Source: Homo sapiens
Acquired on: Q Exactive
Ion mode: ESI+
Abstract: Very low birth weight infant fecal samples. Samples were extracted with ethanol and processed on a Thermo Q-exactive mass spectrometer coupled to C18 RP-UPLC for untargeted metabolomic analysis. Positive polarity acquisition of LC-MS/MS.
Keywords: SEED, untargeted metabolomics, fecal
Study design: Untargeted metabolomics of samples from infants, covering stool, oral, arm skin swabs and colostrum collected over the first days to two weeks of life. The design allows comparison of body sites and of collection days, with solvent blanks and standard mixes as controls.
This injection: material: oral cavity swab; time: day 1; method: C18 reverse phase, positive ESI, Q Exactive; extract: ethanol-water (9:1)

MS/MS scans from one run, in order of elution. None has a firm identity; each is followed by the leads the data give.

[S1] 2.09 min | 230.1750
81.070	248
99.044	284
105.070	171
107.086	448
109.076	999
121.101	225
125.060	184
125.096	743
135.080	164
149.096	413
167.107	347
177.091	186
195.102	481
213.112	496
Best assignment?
Ion formula C12H24NO3+; adduct and structure open. Confidence 1.00.
Peak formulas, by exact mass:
- 167.107 C10H15O2+ loss of C2H9NO
- 149.096 C10H13O+ loss of C2H11NO2
- 135.080 C9H11O+ loss of C3H13NO2
- 125.096 C8H13O+
- 125.060 C7H9O2+
- 121.101 C9H13+
- 107.086 C8H11+
- 105.070 C8H9+
- 99.044 C5H7O2+
- 81.070 C6H9+

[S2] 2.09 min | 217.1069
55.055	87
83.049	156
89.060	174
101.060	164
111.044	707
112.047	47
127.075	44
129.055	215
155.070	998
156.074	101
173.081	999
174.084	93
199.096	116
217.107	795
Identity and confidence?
Tentatively Lactone G (AA-DEG), O=C1CCCCC(=O)OCCOCCO1 (C10H16O5, [M+H]+). Confidence 0.63.
Structure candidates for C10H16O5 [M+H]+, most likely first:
- 0.63 Lactone G (AA-DEG), O=C1CCCCC(=O)OCCOCCO1
- 0.37 none of these
Peak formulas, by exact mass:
- 217.107 precursor
- 199.096 C10H15O4+ loss of H2O
- 173.081 C8H13O4+ loss of C2H4O
- 155.070 C8H11O3+ loss of C2H6O2
- 129.055 C6H9O3+ loss of C4H8O2
- 127.075 C7H11O2+ loss of C3H6O3
- 111.044 C6H7O2+
- 101.060 C5H9O2+
- 89.060 C4H9O2+
- 83.049 C5H7O+
- 55.055 C4H7+

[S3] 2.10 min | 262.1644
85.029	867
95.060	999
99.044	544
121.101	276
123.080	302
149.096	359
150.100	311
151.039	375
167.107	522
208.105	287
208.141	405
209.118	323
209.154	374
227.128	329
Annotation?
Likely formula C12H20O5 ([M+NH4]+, ion C12H24NO5+). Confidence 0.94.
Peak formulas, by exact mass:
- 227.128 C12H19O4+ loss of H2O + NH3
- 209.118 C12H17O3+ loss of 2 H2O + NH3
- 167.107 C10H15O2+ loss of C2H9NO3
- 149.096 C10H13O+
- 123.080 C8H11O+
- 121.101 C9H13+
- 99.044 C5H7O2+
- 85.029 C4H5O2+

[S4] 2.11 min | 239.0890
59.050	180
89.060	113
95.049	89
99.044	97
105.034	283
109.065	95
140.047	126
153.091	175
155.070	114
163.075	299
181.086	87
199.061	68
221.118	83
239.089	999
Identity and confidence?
Ion formula probably C10H16NaO5+. This spectrum alone may not be enough to confirm it. Confidence 0.73.
Peak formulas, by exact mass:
- 239.089 precursor
- 181.086 C10H13O3+ loss of H3NaO2
- 163.075 C10H11O2+ loss of H5NaO3
- 155.070 C8H11O3+ loss of C2H5NaO2
- 153.091 C9H13O2+ loss of CH3NaO3
- 140.047 C7H8O3+•
- 109.065 C7H9O+
- 105.034 C7H5O+
- 99.044 C5H7O2+
- 95.049 C6H7O+
- 89.060 C4H9O2+
- 59.050 C3H7O+

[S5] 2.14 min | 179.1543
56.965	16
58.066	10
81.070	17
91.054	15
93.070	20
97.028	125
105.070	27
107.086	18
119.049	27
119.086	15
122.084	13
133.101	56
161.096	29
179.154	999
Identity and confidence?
Likely formula C11H18N2 ([M+H]+, ion C11H19N2+).

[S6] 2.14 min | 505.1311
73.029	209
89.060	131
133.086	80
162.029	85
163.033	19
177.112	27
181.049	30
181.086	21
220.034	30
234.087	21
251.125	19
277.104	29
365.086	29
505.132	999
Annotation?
Tentatively 4-Hydroxy-2-methoxyphenol 1-O-(6-O-syringoyl)glucoside, COc1cc(O)ccc1OC1OC(COC(=O)c2cc(OC)c(O)c(OC)c2)C(O)C(O)C1O or a related isomer (C22H26O12, [M+Na]+). Class: Tannins. Confidence 0.52.
Structure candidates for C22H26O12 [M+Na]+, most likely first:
- 0.18 4-Hydroxy-2-methoxyphenol 1-O-(6-O-syringoyl)glucoside, COc1cc(O)ccc1OC1OC(COC(=O)c2cc(OC)c(O)c(OC)c2)C(O)C(O)C1O
- 0.12 COc1cc(OC2OC(COC(=O)c3cc(OC)c(O)c(OC)c3)C(O)C(O)C2O)ccc1O
- 0.70 none of these
Peak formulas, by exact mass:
- 505.132 precursor
- 277.104 C13H18NaO5+
- 251.125 C12H20NaO4+
- 220.034 C9H9NaO5+•
- 181.086 C10H13O3+
- 181.049 C9H9O4+
- 177.112 C8H17O4+
- 162.029 C7H7NaO3+•
- 133.086 C6H13O3+
- 89.060 C4H9O2+
- 73.029 C3H5O2+

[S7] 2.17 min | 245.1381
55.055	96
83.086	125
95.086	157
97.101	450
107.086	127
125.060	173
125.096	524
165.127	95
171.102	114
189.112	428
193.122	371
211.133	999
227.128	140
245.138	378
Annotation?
Ion formula C12H21O5+; adduct and structure open. Confidence 1.00.
Peak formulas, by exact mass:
- 245.138 precursor
- 227.128 C12H19O4+ loss of H2O
- 189.112 C9H17O4+ loss of C3H4O
- 171.102 C9H15O3+ loss of C3H6O2
- 165.127 C11H17O+ loss of CH4O4
- 125.096 C8H13O+
- 125.060 C7H9O2+
- 107.086 C8H11+
- 97.101 C7H13+
- 95.086 C7H11+
- 83.086 C6H11+
- 55.055 C4H7+

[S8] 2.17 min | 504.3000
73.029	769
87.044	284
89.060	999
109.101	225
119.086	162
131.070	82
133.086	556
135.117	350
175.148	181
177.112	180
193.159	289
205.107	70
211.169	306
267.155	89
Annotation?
Likely formula C21H42O12 ([M+NH4]+, ion C21H46NO12+). Class: Carboxylic acids and derivatives. Confidence 0.87.
Peak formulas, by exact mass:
- 211.169 C13H23O2+
- 205.107 C9H17O5+
- 193.159 C13H21O+
- 177.112 C8H17O4+
- 175.148 C13H19+
- 135.117 C10H15+
- 133.086 C6H13O3+
- 131.070 C6H11O3+
- 119.086 C9H11+
- 109.101 C8H13+
- 89.060 C4H9O2+
- 87.044 C4H7O2+
- 73.029 C3H5O2+

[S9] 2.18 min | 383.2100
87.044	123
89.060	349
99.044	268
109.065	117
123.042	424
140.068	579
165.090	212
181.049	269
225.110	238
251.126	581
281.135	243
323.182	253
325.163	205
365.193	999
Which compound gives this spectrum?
Low-mass fragments fit 109.065 C7H9O+, 99.044 C5H7O2+, 89.060 C4H9O2+, 87.044 C4H7O2+. Possible markers: 89.060 (polyethylene glycol unit). No formula scored well. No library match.

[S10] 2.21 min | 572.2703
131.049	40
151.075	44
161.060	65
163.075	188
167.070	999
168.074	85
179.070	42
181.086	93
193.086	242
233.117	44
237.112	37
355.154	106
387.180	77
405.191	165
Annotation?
Tentatively Ssioriside, COc1cc(CC(CO)C(COC2OCC(O)C(O)C2O)Cc2cc(OC)c(O)c(OC)c2)cc(OC)c1O or a related isomer (C27H38O12, [M+NH4]+). Confidence 0.69.
Structure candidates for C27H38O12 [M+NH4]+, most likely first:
- 0.69 Ssioriside, COc1cc(CC(CO)C(COC2OCC(O)C(O)C2O)Cc2cc(OC)c(O)c(OC)c2)cc(OC)c1O
- 0.31 none of these
Peak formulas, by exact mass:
- 405.191 C22H29O7+
- 233.117 C14H17O3+
- 193.086 C11H13O3+
- 181.086 C10H13O3+
- 179.070 C10H11O3+
- 167.070 C9H11O3+
- 163.075 C10H11O2+
- 161.060 C10H9O2+
- 151.075 C9H11O2+

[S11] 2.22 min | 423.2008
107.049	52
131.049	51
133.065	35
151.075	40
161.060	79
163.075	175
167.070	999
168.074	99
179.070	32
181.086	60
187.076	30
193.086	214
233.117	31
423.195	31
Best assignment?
Tentatively 5,5'-Dimethoxysecoisolariciresinol, COc1cc(CC(CO)C(CO)Cc2cc(OC)c(O)c(OC)c2)cc(OC)c1O (C22H30O8, [M+H]+). Confidence 0.56.
Structure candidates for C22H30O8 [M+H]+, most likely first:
- 0.56 5,5'-Dimethoxysecoisolariciresinol, COc1cc(CC(CO)C(CO)Cc2cc(OC)c(O)c(OC)c2)cc(OC)c1O
- 0.04 COc1cc(CC(O)C(O)CC(O)CCc2cc(OC)c(O)c(OC)c2)ccc1O
- 0.40 none of these
Peak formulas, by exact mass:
- 193.086 C11H13O3+
- 181.086 C10H13O3+
- 167.070 C9H11O3+
- 163.075 C10H11O2+
- 161.060 C10H9O2+
- 151.075 C9H11O2+
- 131.049 C9H7O+
- 107.049 C7H7O+

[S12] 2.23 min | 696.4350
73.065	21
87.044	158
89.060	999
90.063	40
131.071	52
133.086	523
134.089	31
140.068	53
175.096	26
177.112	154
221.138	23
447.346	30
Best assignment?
[M+NH4]+ of C30H62O16, probably HO-PEG15-OH, OCCOCCOCCOCCOCCOCCOCCOCCOCCOCCOCCOCCOCCOCCOCCO. Confidence 0.89.
Structure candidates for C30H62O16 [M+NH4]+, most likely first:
- 0.89 HO-PEG15-OH, OCCOCCOCCOCCOCCOCCOCCOCCOCCOCCOCCOCCOCCOCCOCCO
- 0.11 none of these
Peak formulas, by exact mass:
- 177.112 C8H17O4+
- 133.086 C6H13O3+
- 131.071 C6H11O3+
- 89.060 C4H9O2+
- 87.044 C4H7O2+

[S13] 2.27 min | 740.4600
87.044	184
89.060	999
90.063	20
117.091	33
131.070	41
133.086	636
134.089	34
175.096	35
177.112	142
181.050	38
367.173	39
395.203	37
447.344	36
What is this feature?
[M+NH4]+ of C32H66O17, probably HO-PEG16-OH, OCCOCCOCCOCCOCCOCCOCCOCCOCCOCCOCCOCCOCCOCCOCCOCCO. Class: Organooxygen compounds. Confidence 0.84.
Structure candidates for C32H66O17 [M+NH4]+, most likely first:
- 0.84 HO-PEG16-OH, OCCOCCOCCOCCOCCOCCOCCOCCOCCOCCOCCOCCOCCOCCOCCOCCO
- 0.16 none of these
Peak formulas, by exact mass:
- 177.112 C8H17O4+
- 133.086 C6H13O3+
- 131.070 C6H11O3+
- 89.060 C4H9O2+
- 87.044 C4H7O2+

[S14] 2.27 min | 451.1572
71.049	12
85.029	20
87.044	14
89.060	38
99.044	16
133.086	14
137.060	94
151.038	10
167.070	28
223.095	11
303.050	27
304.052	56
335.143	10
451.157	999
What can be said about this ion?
Ion formula probably C22H27O10+. A better scan would help confirm this. Confidence 0.51.
Peak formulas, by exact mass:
- 451.157 precursor
- 303.050 C15H11O7+
- 167.070 C9H11O3+
- 151.038 C8H7O3+
- 137.060 C8H9O2+
- 133.086 C6H13O3+
- 99.044 C5H7O2+
- 89.060 C4H9O2+
- 87.044 C4H7O2+
- 85.029 C4H5O2+
- 71.049 C4H7O+

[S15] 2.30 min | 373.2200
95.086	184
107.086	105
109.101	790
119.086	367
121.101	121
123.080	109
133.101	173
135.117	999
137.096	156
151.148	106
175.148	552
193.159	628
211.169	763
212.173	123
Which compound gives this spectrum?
Likely formula C19H32O7 ([M+H]+, ion C19H33O7+). Confidence 0.98.
Structure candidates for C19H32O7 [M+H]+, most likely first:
- 0.12 CC1=CC(=O)CC(C)(C)C1CCC(C)OC1OC(CO)C(O)C(O)C1O
- 0.88 none of these
Peak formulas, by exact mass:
- 211.169 C13H23O2+
- 193.159 C13H21O+
- 175.148 C13H19+
- 151.148 C11H19+
- 137.096 C9H13O+
- 135.117 C10H15+
- 133.101 C10H13+
- 123.080 C8H11O+
- 121.101 C9H13+
- 119.086 C9H11+
- 109.101 C8H13+
- 107.086 C8H11+
- 95.086 C7H11+
